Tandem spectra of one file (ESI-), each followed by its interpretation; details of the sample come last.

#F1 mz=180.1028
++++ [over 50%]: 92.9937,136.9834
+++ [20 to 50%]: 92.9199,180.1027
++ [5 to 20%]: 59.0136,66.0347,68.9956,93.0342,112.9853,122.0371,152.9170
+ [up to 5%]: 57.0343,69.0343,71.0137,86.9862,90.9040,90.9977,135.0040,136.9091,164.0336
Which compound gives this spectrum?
Small ions: 93.0342 C6H5O-, 66.0347 C4H4N-, 59.0136 C2H3O2-. Energy setting: 30.

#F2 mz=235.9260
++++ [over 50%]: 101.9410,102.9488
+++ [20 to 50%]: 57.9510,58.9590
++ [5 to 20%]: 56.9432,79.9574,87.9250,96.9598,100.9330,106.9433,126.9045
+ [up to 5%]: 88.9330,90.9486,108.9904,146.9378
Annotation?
Likely inorganic or metal-containing ion. Energy setting: 50.

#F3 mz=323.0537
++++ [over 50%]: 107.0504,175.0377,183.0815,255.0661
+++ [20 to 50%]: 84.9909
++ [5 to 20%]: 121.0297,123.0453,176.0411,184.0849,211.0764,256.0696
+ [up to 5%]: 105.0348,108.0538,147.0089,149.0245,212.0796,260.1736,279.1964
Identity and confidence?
Small ions: 123.0453 C7H7O2-, 107.0504 C7H7O-. Energy setting: 25.

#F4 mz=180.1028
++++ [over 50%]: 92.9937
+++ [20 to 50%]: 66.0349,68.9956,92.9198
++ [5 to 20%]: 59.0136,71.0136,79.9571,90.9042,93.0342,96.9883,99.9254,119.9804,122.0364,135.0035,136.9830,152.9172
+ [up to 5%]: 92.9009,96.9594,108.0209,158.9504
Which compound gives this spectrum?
Ion formula probably C10H14NO2-. Some main peaks are unassigned, so the spectrum may be mixed. Energy setting: 50.

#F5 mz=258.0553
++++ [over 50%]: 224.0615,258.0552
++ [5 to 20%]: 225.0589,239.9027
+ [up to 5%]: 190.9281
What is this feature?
Ion formula C9H12N3O4S-; adduct and structure open. A better scan would help confirm this. Some main peaks are unassigned, so the spectrum may be mixed. Energy setting: 10.

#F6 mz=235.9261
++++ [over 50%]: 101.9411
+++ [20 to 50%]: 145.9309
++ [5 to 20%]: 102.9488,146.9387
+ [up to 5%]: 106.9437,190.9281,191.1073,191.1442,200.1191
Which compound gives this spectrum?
Likely inorganic or metal-containing ion. Energy setting: 25.

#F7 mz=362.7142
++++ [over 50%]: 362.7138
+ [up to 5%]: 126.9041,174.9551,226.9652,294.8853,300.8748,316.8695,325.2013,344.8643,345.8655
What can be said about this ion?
Likely inorganic or metal-containing ion. Energy setting: 10.

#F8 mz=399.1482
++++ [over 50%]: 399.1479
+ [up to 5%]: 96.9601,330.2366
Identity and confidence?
Ion formula probably C19H27O7S-. Energy setting: 20.
Peaks:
- 399.1479: C19H27O7S- (precursor)
- 96.9601: HO4S-

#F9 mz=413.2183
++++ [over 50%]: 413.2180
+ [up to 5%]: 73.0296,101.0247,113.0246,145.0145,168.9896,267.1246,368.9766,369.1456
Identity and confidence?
Ion formula probably C21H33O8-. Energy setting: 20.
Peaks:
- 413.2180: C21H33O8- (precursor)
- 145.0145: C5H5O5-
- 113.0246: C5H5O3-
- 101.0247: C4H5O3-
- 73.0296: C3H5O2-

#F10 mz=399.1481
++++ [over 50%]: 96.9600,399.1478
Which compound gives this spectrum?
Ion formula probably C19H27O7S-. Energy setting: 30.
Peaks:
- 399.1478: C19H27O7S- (precursor)
- 96.9600: HO4S-

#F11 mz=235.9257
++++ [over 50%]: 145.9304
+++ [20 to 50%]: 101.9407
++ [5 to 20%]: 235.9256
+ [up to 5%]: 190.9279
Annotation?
Likely inorganic or metal-containing ion. A better scan would help confirm this. Energy setting: 10.

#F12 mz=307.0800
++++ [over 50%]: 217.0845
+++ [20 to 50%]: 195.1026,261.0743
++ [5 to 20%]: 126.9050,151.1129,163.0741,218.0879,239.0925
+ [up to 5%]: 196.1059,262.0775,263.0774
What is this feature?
Neutral losses: CH2O2 to 261.0743. Small ions: 151.1129 C10H15O-. Energy setting: 30.

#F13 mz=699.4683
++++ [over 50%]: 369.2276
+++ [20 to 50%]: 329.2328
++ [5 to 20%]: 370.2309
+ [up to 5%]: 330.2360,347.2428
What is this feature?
Ranked ion formulas (unconfirmed): C38H67O11- (100% of fragment height). Under C38H67O11-: main product ions: 369.2276 C20H33O6-, 329.2328 C18H33O5-. Energy setting: 10.

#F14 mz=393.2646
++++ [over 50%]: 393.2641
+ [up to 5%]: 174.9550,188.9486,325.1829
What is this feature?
Ion formula probably C23H37O5-. Energy setting: 30.

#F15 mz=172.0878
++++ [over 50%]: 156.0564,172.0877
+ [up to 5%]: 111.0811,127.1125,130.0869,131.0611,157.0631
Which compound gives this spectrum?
Ion formula probably C10H10N3-. Energy setting: 25.
Possible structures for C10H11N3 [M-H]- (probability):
- 2,4,6-Trimethyl-1,4-dihydropyridine-3,5-dicarbonitrile, CC1=C(C#N)C(C)C(C#N)=C(C)N1 0.12
- none of these 0.88
Peaks:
- 172.0877: C10H10N3- (precursor)
- 156.0564: C9H6N3- (CH4 lost)
- 131.0611: C8H7N2- (C2H3N lost)

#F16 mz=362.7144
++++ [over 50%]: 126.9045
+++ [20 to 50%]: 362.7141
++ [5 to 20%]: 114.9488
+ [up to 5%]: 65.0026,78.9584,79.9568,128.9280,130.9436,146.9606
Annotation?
Likely inorganic or metal-containing ion. Energy setting: 50.

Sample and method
Source given for the study: Homo sapiens
Project: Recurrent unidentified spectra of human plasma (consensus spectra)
